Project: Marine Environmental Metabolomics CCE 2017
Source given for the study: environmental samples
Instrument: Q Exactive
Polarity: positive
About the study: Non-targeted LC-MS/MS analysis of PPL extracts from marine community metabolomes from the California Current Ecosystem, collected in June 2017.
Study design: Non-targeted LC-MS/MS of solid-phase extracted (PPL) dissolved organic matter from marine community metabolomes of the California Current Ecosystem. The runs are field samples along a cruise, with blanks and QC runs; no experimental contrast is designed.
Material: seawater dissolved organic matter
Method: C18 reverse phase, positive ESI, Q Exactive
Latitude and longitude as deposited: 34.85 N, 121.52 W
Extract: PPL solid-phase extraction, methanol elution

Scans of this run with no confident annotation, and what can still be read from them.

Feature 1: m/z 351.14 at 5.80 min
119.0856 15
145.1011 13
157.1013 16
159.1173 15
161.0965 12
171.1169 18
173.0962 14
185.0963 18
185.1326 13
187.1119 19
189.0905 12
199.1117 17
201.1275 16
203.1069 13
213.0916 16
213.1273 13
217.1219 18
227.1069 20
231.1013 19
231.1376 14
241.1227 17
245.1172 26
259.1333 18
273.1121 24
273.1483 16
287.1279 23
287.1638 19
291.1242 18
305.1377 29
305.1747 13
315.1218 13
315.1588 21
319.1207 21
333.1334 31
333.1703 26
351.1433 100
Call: Probably not a sample metabolite as such: calcium adduct ion, CaC18H28O2Cl+. (p = 0.57)

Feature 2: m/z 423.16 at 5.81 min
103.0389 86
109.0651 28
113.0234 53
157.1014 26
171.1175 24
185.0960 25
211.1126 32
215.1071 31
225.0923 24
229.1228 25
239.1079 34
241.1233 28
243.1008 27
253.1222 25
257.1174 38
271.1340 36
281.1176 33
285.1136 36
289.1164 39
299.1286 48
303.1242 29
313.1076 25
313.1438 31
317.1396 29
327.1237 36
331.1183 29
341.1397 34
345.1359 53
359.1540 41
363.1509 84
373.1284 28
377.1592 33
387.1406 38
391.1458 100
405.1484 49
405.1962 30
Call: Probably not a sample metabolite as such: calcium adduct ion, CaC16H33NO7S+. A better scan would help confirm this. (p = 0.80)

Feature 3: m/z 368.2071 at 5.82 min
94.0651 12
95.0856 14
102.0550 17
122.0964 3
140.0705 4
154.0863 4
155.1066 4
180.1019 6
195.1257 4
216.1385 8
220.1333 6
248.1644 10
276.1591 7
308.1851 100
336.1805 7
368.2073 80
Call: By mass alone: 102.0550 C4H8NO2+, 95.0856 C7H11+, 94.0651 C6H8N+. No confident formula. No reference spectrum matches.

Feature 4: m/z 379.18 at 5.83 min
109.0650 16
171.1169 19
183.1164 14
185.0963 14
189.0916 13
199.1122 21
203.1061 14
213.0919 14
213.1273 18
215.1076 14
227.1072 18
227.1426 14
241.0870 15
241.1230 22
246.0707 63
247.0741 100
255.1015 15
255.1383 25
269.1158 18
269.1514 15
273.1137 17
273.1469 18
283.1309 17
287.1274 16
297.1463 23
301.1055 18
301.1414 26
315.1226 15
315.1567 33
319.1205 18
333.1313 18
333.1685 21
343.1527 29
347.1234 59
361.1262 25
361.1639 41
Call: By mass alone: 171.1169 C13H15+, 109.0650 C7H9O+. No confident formula. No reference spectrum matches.

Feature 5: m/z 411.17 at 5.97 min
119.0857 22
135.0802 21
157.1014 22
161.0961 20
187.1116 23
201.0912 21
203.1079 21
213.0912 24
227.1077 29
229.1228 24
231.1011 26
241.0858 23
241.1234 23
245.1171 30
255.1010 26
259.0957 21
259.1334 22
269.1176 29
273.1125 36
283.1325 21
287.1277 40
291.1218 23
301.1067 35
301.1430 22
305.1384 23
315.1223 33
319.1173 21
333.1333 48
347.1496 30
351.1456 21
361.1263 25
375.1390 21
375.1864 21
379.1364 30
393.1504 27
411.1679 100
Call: Probably not a sample metabolite as such: calcium adduct ion, CaC16H34NO6Cl+. (p = 0.74)

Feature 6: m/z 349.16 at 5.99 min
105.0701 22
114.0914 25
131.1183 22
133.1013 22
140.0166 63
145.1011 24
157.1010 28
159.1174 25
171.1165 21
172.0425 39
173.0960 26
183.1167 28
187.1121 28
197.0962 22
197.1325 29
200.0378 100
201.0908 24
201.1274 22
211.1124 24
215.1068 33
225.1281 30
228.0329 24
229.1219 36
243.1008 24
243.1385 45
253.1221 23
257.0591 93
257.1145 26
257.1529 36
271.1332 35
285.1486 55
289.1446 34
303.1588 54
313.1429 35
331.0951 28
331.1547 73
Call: By mass alone: 171.1165 C13H15+, 159.1174 C12H15+, 133.1013 C10H13+, 131.1183 C6H15N2O+, 114.0914 C6H12NO+, 105.0701 C8H9+. No confident formula. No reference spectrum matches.

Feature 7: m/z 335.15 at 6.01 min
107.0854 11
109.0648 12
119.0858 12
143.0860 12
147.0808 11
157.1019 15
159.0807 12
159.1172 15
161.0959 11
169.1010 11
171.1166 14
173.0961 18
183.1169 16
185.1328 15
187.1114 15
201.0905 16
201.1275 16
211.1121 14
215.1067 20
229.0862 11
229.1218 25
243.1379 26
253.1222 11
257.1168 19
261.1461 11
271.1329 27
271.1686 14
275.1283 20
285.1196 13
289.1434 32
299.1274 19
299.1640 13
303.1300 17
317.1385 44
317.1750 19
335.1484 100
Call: By mass alone: 171.1166 C13H15+, 169.1010 C13H13+, 159.1172 C12H15+, 143.0860 C11H11+, 119.0858 C9H11+, 109.0648 C7H9O+, 107.0854 C8H11+. No confident formula. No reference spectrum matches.

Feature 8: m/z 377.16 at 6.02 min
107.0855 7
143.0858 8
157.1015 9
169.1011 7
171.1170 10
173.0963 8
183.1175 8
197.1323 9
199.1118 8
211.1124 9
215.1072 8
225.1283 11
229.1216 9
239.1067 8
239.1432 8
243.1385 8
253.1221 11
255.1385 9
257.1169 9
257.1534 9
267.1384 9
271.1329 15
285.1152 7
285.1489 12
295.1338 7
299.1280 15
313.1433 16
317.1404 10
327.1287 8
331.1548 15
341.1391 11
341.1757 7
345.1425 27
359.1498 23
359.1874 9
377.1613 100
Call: By mass alone: 171.1170 C13H15+, 169.1011 C13H13+, 143.0858 C11H11+, 107.0855 C8H11+. No confident formula. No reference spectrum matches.

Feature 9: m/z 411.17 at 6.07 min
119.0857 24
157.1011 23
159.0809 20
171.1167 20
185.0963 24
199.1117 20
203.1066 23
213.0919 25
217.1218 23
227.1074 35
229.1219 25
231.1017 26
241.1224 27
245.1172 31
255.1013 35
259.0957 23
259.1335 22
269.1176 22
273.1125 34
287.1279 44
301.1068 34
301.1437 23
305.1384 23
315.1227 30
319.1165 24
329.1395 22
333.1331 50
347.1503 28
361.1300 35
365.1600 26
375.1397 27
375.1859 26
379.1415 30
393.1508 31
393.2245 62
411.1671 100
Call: Probably not a sample metabolite as such: calcium adduct ion, CaC16H34NO6Cl+. (p = 0.51)

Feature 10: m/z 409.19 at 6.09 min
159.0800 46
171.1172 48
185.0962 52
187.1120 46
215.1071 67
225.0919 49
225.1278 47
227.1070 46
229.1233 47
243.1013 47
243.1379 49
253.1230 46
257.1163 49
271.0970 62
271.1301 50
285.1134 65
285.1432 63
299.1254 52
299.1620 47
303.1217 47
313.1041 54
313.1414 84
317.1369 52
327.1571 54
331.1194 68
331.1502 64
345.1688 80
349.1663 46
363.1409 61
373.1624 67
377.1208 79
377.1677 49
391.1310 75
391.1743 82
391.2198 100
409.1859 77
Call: Probably not a sample metabolite as such: calcium adduct ion, CaC15H34N4O4Cl+. (p = 0.63)

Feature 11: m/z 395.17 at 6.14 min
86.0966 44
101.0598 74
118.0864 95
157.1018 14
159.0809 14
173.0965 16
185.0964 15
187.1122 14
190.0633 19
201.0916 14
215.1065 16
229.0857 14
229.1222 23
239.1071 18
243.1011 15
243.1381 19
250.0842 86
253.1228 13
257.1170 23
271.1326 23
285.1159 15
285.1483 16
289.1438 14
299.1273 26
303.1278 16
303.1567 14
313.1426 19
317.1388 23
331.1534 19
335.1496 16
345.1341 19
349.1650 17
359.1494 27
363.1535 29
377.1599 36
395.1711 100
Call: By mass alone: 118.0864 C5H12NO2+, 101.0598 C5H9O2+, 86.0966 C5H12N+. No confident formula. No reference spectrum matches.

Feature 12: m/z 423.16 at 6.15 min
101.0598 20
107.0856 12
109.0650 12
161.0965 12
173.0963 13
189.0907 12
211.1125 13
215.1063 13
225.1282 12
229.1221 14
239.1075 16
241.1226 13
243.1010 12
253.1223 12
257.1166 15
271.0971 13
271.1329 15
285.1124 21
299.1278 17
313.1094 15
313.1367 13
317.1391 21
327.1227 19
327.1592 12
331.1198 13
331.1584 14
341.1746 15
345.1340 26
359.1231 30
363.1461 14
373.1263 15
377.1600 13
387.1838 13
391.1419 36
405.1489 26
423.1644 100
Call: Probably not a sample metabolite as such: calcium adduct ion, CaC16H33NO7S+. A better scan would help confirm this. (p = 0.80)

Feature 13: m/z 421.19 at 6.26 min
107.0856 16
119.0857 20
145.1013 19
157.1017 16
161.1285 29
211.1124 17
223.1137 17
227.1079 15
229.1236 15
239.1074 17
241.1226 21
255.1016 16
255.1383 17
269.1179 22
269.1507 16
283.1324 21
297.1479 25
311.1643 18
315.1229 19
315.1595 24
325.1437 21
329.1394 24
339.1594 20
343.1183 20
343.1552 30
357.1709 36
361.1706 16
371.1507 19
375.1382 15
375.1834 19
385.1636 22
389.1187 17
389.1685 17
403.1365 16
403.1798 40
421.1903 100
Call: Reads as metal adduct ion. (p = 0.62)

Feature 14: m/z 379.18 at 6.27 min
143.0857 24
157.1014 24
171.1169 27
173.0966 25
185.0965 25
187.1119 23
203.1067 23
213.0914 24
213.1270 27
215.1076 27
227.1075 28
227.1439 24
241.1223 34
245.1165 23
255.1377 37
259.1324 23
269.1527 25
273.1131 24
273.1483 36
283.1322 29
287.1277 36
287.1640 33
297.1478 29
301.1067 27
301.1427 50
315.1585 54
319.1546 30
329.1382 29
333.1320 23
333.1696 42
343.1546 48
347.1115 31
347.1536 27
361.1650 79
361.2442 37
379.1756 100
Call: Probably not a sample metabolite as such: calcium adduct ion, CaC16H34NO4Cl+. (p = 0.53)

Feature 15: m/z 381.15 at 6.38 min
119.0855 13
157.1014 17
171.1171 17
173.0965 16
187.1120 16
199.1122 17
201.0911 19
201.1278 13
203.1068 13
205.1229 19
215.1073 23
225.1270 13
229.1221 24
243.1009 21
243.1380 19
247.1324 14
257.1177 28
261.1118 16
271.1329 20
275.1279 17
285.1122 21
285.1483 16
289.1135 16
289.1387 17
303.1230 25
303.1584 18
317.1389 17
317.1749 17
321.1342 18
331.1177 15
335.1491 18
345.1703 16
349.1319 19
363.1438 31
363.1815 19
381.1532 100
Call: Probably not a sample metabolite as such: calcium adduct ion, CaC14H31NO6S+. (p = 0.60)
